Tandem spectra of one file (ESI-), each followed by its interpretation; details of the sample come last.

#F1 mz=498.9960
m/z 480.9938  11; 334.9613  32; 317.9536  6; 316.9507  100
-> Reads as inorganic or metal-containing ion. Collision energy 35.

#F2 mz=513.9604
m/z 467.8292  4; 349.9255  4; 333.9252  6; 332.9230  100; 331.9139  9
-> Reads as inorganic or metal-containing ion. Collision energy 35.

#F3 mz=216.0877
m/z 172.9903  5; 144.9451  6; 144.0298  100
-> Best ion formula, uncertain: C9H14NO5-. Collision energy 35.
Peak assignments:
  144.0298: C5H6NO4- (loss of C4H8O)

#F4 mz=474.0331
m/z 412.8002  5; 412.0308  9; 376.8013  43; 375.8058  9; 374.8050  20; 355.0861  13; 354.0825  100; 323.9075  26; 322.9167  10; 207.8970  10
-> Reads as inorganic or metal-containing ion. Collision energy 35.

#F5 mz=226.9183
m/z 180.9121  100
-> Reads as inorganic or metal-containing ion. Collision energy 35.

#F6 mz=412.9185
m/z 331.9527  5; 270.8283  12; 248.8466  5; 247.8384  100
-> Reads as inorganic or metal-containing ion. Collision energy 35.

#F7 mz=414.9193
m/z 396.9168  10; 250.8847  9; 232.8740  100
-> Reads as inorganic or metal-containing ion. Collision energy 35.

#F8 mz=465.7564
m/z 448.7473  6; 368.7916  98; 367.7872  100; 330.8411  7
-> Reads as inorganic or metal-containing ion. Collision energy 35.

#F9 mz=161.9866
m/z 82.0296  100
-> Tentatively Acesulfame, CC1=CC(=O)NS(=O)(=O)O1 or a related isomer (C4H5NO4S, [M-H]-). Collision energy 35.
Peak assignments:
  82.0296: C4H4NO- (loss of SO3)
Ranked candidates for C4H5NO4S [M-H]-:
  Acesulfame, CC1=CC(=O)NS(=O)(=O)O1 (0.22)
  something else (0.78)

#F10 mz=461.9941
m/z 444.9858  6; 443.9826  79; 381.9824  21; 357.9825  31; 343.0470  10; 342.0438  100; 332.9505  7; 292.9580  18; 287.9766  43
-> Reads as inorganic or metal-containing ion. Collision energy 35.

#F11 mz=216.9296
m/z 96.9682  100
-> Reads as inorganic or metal-containing ion. Collision energy 35.

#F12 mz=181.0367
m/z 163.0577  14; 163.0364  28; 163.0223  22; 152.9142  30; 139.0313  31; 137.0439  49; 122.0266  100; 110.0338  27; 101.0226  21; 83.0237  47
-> Best ion formula, uncertain: C6H5N4O3-. Much of the strong signal is not assigned to this ion. Collision energy 35.

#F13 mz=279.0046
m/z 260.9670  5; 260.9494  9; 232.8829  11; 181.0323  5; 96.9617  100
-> Reads as inorganic or metal-containing ion. Collision energy 35.

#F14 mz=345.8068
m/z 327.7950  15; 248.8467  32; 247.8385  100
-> Reads as inorganic or metal-containing ion. Collision energy 35.

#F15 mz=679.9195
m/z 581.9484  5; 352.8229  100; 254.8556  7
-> Reads as inorganic or metal-containing ion. Collision energy 35.
